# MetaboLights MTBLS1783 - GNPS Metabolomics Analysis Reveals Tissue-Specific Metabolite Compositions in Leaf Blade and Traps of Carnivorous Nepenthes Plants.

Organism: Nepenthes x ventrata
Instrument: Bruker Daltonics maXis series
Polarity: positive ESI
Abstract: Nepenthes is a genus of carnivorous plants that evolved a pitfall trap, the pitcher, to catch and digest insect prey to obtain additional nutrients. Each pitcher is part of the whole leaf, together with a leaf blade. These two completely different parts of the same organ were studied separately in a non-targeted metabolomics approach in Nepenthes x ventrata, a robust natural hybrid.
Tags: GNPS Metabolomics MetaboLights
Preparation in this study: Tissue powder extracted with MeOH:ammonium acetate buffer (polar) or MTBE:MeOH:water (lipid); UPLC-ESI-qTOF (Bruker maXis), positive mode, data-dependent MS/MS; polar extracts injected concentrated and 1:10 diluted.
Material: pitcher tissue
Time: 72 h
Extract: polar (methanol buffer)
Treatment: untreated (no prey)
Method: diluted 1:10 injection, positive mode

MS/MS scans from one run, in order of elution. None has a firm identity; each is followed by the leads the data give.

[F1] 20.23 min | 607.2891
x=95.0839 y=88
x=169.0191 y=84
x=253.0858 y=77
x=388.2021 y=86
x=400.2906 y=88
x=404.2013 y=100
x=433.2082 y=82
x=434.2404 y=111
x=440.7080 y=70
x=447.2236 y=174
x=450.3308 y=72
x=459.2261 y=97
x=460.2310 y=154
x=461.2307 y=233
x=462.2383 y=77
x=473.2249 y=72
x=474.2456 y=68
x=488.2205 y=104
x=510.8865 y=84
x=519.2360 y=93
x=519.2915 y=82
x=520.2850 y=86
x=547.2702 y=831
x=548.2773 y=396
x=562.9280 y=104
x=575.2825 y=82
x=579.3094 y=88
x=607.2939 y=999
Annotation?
Losses from the precursor: C2H4O2 to 547.2702, C6H10O4 to 461.2307. No formula scored well. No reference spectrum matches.

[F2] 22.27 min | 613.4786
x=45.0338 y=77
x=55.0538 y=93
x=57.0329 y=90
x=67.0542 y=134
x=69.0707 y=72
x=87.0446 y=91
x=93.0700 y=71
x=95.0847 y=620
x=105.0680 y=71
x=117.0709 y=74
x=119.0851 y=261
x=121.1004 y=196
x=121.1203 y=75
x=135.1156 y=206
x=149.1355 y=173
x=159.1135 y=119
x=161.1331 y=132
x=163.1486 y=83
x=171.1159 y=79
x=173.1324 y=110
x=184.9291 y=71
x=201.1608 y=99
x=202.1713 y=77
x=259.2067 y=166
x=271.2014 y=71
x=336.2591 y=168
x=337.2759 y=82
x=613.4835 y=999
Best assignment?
Ion C39H65O5+, likely [M+H]+ of C39H64O5; structure open. Likely class: Glycerolipids. Estimated probability 0.89.
Peaks: m/z 45.0338 C2H5O+; m/z 55.0538 C4H7+; m/z 57.0329 C3H5O+; m/z 67.0542 C5H7+; m/z 69.0707 C5H9+; m/z 87.0446 C4H7O2+; m/z 93.0700 C7H9+; m/z 95.0847 C7H11+; m/z 117.0709 C9H9+; m/z 119.0851 C9H11+; m/z 121.1004 C9H13+; m/z 135.1156 C10H15+; m/z 161.1331 C12H17+; m/z 163.1486 C12H19+; m/z 171.1159 C13H15+; m/z 173.1324 C13H17+; m/z 202.1713 C15H22+•; m/z 259.2067 C18H27O+; m/z 613.4835 C39H65O5+ precursor

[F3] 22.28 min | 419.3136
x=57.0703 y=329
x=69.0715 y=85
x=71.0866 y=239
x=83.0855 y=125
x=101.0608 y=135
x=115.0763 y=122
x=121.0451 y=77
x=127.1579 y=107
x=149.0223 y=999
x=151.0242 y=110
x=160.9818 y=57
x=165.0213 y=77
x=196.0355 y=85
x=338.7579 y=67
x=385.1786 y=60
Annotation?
Ion C26H43O4+, likely [M+H]+ of C26H42O4; structure open. Estimated probability 0.80.
Peaks: m/z 57.0703 C4H9+; m/z 71.0866 C5H11+; m/z 83.0855 C6H11+; m/z 115.0763 C6H11O2+; m/z 149.0223 C8H5O3+
Structure candidates for C26H42O4 [M+H]+, most likely first: Diisononyl phthalate, CC(C)CCCCCCOC(=O)c1ccccc1C(=O)OCCCCCCC(C)C, p=23%; Octyl decyl phthalate, CCCCCCCCCCOC(=O)c1ccccc1C(=O)OCCCCCCCC, p=5%; bis(4,5-dimethylheptyl) benzene-1,2-dicarboxylate, CCC(C)C(C)CCCOC(=O)c1ccccc1C(=O)OCCCC(C)C(C)CC, p=5%; other, p=67%

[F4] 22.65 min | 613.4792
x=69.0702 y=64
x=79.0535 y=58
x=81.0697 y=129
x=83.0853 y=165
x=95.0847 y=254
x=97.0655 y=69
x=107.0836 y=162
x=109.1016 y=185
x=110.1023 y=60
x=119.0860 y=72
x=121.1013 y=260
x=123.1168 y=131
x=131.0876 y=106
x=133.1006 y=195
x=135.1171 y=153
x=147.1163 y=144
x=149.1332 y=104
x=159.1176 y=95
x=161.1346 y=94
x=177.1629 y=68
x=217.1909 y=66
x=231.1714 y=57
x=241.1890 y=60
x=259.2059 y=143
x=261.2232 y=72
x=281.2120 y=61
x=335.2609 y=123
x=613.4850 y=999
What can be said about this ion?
Ion formula probably C39H65O5+.
Peaks: m/z 69.0702 C5H9+; m/z 79.0535 C6H7+; m/z 81.0697 C6H9+; m/z 83.0853 C6H11+; m/z 95.0847 C7H11+; m/z 97.0655 C6H9O+; m/z 109.1016 C8H13+; m/z 119.0860 C9H11+; m/z 121.1013 C9H13+; m/z 123.1168 C9H15+; m/z 133.1006 C10H13+; m/z 135.1171 C10H15+; m/z 147.1163 C11H15+; m/z 149.1332 C11H17+; m/z 159.1176 C12H15+; m/z 177.1629 C13H21+; m/z 259.2059 C18H27O+; m/z 281.2120 C17H29O3+; m/z 613.4850 C39H65O5+ precursor

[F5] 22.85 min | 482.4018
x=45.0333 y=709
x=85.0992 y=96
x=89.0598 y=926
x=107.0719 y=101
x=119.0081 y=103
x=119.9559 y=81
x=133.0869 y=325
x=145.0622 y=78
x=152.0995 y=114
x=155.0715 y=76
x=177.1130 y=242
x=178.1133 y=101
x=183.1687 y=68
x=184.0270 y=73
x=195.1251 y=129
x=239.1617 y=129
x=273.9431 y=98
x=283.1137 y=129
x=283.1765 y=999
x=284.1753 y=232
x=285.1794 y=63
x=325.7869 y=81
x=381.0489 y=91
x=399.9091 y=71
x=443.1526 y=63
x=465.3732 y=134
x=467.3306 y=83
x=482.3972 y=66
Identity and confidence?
Ion C25H56NO7+, likely [M+NH4]+ of C25H52O7; structure open. Estimated probability 0.81.
Peaks: m/z 45.0333 C2H5O+; m/z 195.1251 C11H17NO2+•; m/z 283.1765 C12H27O7+
Structure candidates for C25H52O7 [M+NH4]+, most likely first: CCCCCCCCCCCCCOCCOCCOCCOCCOCCOCCO, p=12%; CCCCCCCCCCCC(C)OCCOCCOCCOCCOCCOCCO (in silico), p=7%; other, p=81%

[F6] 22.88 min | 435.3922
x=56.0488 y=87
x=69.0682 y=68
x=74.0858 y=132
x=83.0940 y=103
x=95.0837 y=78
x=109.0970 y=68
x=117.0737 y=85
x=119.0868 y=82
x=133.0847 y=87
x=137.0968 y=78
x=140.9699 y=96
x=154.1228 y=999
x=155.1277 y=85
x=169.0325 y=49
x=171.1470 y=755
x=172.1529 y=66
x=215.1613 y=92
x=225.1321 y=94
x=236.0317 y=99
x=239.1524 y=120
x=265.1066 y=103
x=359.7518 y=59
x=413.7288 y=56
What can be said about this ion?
Ion formula probably C27H51N2O2+. This scan alone may not settle the call.

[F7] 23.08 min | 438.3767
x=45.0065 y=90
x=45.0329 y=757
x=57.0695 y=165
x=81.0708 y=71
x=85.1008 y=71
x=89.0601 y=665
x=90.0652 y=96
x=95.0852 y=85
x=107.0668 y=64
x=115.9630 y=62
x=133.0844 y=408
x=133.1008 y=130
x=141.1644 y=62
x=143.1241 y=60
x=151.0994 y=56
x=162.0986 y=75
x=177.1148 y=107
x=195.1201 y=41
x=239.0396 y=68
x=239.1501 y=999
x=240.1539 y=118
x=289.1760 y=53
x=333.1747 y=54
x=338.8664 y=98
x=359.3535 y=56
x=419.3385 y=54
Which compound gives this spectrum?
Tentatively 2-[2-[2-[2-(2-tridecoxyethoxy)ethoxy]ethoxy]ethoxy]ethanol, CCCCCCCCCCCCCOCCOCCOCCOCCOCCO or a related isomer (C23H48O6, [M+NH4]+). Estimated probability 0.51.
Peaks: m/z 45.0329 C2H5O+; m/z 57.0695 C4H9+; m/z 81.0708 C6H9+; m/z 85.1008 C6H13+; m/z 95.0852 C7H11+; m/z 133.1008 C10H13+; m/z 141.1644 C10H21+; m/z 239.1501 C10H23O6+; m/z 359.3535 C22H47O3+ (loss of CH5NO3)
Structure candidates for C23H48O6 [M+NH4]+, most likely first: 2-[2-[2-[2-(2-tridecoxyethoxy)ethoxy]ethoxy]ethoxy]ethanol, CCCCCCCCCCCCCOCCOCCOCCOCCOCCO, p=35%; CCCCCCCCCCCC(C)OCCOCCOCCOCCOCCO (in silico), p=5%; other, p=60%

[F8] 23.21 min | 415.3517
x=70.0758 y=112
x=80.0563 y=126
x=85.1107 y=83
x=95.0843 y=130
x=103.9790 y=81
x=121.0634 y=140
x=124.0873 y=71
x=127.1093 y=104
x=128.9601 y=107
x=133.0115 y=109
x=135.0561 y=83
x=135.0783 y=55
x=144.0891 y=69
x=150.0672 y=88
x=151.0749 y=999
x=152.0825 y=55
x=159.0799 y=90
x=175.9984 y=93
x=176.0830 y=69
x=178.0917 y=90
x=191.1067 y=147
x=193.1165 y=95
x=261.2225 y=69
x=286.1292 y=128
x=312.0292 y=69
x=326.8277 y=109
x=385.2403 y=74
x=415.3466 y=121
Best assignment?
Ion formula probably C28H47O2+. This scan alone may not settle the call. Estimated probability 0.80.
Peaks: m/z 95.0843 C7H11+; m/z 121.0634 C8H9O+; m/z 151.0749 C9H11O2+; m/z 159.0799 C11H11O+; m/z 191.1067 C12H15O2+; m/z 261.2225 C18H29O+
Structure candidates for C28H46O2 [M+H]+, most likely first: CC(=CCCC1(C)CCc2cc(O)c(C)c(C)c2O1)CCCC(C)CCCC(C)C, p=7%; CC(=CCCC(C)CCCC1(C)CCc2cc(O)c(C)c(C)c2O1)CCCC(C)C, p=6%; CC(C)=CCCC(C)CCCC(C)CCCC1(C)CCc2cc(O)c(C)c(C)c2O1, p=6%; CC(=CCCC(C)CCCC1(C)CCc2c(C)c(O)cc(C)c2O1)CCCC(C)C, p=5%; CC(=CCCC1(C)CCc2c(C)c(O)cc(C)c2O1)CCCC(C)CCCC(C)C, p=4%; other, p=72%
